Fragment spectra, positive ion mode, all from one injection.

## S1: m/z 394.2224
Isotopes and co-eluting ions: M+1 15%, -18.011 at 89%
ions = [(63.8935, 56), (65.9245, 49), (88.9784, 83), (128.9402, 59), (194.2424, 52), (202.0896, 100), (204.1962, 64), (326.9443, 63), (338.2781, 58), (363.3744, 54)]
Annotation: Tentative composition C21H32NO6+. This scan alone may not settle the call. Some main peaks are unassigned, so the spectrum may be mixed. It comes off at 1.4 min. Energy setting: 23.

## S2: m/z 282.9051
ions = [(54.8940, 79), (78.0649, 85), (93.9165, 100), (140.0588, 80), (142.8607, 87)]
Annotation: Reads as inorganic or metal-containing ion. Estimated probability 0.65. It comes off at 1.4 min. Energy setting: 23.

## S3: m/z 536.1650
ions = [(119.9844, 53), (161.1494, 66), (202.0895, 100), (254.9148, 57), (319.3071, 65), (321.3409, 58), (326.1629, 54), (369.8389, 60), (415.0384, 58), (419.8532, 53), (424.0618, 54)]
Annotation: Reads as siloxane background ion. This scan alone may not settle the call. Estimated probability 0.93. The spectrum may be mixed. It comes off at 1.4 min. Energy setting: 23.

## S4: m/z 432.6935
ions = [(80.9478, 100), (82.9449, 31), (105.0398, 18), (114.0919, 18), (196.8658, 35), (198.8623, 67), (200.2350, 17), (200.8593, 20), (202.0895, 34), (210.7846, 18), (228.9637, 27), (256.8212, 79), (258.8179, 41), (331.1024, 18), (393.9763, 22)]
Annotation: Reads as inorganic or metal-containing ion. Estimated probability 0.80. It comes off at 1.4 min. Energy setting: 23.

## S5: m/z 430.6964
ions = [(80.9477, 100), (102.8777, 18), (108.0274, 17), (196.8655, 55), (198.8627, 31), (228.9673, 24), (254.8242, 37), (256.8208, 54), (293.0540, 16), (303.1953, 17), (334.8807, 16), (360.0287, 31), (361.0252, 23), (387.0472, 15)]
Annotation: Reads as inorganic or metal-containing ion. Estimated probability 0.80. It comes off at 1.5 min. Energy setting: 23.

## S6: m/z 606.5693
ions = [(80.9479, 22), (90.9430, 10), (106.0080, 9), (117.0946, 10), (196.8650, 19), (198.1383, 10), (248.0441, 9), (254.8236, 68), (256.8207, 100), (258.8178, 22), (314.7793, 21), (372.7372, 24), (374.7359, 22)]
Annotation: Reads as inorganic or metal-containing ion. Estimated probability 0.80. It comes off at 1.5 min. Energy setting: 23.

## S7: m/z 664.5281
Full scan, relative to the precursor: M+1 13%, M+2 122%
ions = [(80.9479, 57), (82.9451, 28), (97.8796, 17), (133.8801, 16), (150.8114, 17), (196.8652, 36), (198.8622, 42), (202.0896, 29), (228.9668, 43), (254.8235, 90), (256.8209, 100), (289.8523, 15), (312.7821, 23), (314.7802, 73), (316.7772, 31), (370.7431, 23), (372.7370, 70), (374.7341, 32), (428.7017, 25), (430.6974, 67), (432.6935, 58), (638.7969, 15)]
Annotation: Reads as inorganic or metal-containing ion. Estimated probability 0.80. It comes off at 1.5 min. Energy setting: 23.

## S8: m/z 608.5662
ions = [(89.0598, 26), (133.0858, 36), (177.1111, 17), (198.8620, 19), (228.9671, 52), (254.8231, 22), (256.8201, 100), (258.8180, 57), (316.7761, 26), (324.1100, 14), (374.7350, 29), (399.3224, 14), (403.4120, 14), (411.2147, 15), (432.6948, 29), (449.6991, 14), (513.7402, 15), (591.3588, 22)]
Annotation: Reads as inorganic or metal-containing ion. Estimated probability 0.80. It comes off at 1.5 min. Energy setting: 23.

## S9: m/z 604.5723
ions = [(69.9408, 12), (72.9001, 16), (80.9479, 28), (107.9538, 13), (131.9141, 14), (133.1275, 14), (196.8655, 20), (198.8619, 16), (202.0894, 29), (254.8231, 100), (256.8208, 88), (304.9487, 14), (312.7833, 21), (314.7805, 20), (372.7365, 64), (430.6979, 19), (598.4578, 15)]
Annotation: Reads as inorganic or metal-containing ion. Estimated probability 0.80. It comes off at 1.5 min. Energy setting: 23.

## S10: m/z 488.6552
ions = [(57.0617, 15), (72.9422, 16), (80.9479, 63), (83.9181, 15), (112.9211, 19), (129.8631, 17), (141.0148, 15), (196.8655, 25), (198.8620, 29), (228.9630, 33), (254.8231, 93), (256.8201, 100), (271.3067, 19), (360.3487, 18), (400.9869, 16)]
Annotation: Reads as inorganic or metal-containing ion. Estimated probability 0.80. It comes off at 1.5 min. Energy setting: 23.

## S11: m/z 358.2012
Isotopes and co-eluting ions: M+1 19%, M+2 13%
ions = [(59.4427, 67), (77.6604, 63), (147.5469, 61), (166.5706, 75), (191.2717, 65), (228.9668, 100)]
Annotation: Tentative composition C21H28NO4+. This scan alone may not settle the call. Some main peaks are unassigned, so the spectrum may be mixed. It comes off at 1.5 min. Energy setting: 23.

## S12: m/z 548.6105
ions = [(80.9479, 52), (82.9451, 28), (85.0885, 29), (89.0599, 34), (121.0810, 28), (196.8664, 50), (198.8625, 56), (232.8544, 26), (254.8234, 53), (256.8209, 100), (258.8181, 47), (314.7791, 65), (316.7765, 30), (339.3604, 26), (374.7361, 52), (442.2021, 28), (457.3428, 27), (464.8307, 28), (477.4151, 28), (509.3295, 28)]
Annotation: Reads as inorganic or metal-containing ion. Estimated probability 0.80. It comes off at 1.6 min. Energy setting: 23.

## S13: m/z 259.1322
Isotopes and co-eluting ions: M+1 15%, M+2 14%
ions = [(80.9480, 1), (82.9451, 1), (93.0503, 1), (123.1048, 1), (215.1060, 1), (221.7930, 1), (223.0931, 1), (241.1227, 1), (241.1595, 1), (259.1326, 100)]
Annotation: Tentative composition C16H19O3+. This scan alone may not settle the call. It comes off at 1.6 min. Energy setting: 23.

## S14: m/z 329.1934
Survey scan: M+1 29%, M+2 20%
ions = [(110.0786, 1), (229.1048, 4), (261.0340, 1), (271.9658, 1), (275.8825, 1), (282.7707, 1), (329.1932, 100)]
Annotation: Tentative composition C15H30NaO6+. This scan alone may not settle the call. It comes off at 1.7 min. Energy setting: 23.

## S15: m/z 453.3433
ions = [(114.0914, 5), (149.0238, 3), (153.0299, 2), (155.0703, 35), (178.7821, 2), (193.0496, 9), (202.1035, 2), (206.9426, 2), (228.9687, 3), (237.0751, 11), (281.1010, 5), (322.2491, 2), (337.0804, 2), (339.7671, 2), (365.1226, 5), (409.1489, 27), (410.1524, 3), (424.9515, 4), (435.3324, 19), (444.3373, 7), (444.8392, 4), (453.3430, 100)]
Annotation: Mass differences fit H2O to 435.3324. The spectrum may be mixed. It comes off at 1.7 min. Energy setting: 23.

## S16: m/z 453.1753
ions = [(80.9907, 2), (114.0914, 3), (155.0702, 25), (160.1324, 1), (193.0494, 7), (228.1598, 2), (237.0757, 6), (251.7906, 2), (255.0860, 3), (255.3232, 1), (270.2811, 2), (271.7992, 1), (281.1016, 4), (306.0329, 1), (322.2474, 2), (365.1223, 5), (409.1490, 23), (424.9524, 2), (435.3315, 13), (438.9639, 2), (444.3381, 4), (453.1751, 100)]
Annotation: Likely formula C22H28O10 ([M+H]+, ion C22H29O10+). Likely class: Carboxylic acids and derivatives. This scan alone may not settle the call. Estimated probability 0.76. The spectrum may be mixed. It comes off at 1.7 min. Energy setting: 23.
Fragment ions: 155.0702 C8H11O3+; 193.0494 C10H9O4+; 237.0757 C12H13O5+; 255.0860 C12H15O6+ loss of C10H14O4; 281.1016 C14H17O6+ loss of C8H12O4; 365.1223 C18H21O8+ loss of C4H8O2; 409.1490 C20H25O9+ loss of C2H4O; 453.1751 precursor
Candidates for C22H28O10 [M+H]+, with the chance of each: O=C1CCCCC(=O)OCCOCCOC(=O)c2ccccc2C(=O)OCCOCCO1: 25%; O=C1CCCCC(=O)OCCOCCOC(=O)c2cccc(c2)C(=O)OCCOCCO1: 17%; none of these: 58%

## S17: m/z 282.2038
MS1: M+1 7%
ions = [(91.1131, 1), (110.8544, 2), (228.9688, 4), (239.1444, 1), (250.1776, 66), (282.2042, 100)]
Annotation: Tentative composition C14H29NNaO3+. Estimated probability 0.51. It comes off at 1.7 min. Energy setting: 23.
Fragment ions: 250.1776 C13H25NNaO2+ loss of CH4O; 282.2042 precursor

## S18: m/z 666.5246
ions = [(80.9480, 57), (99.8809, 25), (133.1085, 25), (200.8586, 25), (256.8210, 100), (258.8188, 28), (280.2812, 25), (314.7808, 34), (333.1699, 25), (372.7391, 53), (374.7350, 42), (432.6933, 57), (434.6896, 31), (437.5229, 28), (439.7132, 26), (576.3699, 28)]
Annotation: Reads as inorganic or metal-containing ion. Estimated probability 0.65. It comes off at 1.7 min. Energy setting: 23.

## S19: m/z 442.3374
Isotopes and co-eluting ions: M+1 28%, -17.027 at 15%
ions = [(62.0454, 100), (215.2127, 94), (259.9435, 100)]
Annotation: Tentative composition C21H48NO8+. This scan alone may not settle the call. It comes off at 1.7 min. Energy setting: 23.

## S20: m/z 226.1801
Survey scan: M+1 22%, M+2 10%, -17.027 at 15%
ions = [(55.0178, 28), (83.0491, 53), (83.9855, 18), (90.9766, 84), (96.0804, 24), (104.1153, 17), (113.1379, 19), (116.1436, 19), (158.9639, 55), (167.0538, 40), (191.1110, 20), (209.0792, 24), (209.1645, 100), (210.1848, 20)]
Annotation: Tentative composition C13H24NO2+. This scan alone may not settle the call. Some main peaks are unassigned, so the spectrum may be mixed. It comes off at 1.7 min. Energy setting: 23.

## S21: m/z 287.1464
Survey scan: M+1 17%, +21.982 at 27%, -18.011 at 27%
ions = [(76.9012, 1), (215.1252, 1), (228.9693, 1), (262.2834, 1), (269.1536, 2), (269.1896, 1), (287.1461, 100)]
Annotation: Tentative composition C12H24NaO6+. This scan alone may not settle the call. It comes off at 1.8 min. Energy setting: 23.

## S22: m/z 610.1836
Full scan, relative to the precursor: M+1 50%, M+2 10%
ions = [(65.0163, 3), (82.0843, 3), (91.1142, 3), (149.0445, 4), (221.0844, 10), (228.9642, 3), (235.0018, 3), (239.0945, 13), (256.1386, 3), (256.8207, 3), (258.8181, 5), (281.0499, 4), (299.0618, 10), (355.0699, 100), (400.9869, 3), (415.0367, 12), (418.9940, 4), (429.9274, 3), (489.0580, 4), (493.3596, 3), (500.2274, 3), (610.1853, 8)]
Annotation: Reads as siloxane background ion. Estimated probability 0.95. It comes off at 1.8 min. Energy setting: 23.

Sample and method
Species: Homo sapiens
Mass spectrometer: Thermo Orbitrap Exploris 240
Preparation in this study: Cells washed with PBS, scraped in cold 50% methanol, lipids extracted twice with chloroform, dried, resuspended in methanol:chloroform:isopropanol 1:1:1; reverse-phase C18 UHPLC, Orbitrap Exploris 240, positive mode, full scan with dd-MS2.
Sample metadata: time: 48 hours post infection; strain: HFF-hTERT fibroblasts; material: cultured fibroblast cells; treatment: mock infection; sample source: Primary human fibroblast cells (HFF)
Project: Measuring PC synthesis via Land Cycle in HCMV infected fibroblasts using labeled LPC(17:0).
